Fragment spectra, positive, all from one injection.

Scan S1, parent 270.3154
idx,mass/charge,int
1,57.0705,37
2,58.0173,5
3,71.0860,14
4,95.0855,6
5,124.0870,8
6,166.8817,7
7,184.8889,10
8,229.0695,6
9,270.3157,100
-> The ion is C18H40N+. A better scan would help confirm this. Observed at 457 s.
Peaks:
57.0705 C4H9+
71.0860 C5H11+
270.3157 C18H40N+ (precursor)

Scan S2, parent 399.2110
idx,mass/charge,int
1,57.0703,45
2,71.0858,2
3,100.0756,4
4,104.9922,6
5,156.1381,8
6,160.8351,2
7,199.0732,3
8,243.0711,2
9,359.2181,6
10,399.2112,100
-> By mass alone: 57.0703 C4H9+. Tentative formulas, best first: C17H32N2NaO7+, score 0.12. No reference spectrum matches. Observed at 486 s.

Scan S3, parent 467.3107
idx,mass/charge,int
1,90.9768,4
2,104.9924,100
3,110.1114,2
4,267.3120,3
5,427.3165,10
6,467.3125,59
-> Tentative formulas, best first: C27H48O2PS+, score 0.21; C25H43N2O6+, score 0.10. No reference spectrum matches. Observed at 554 s.
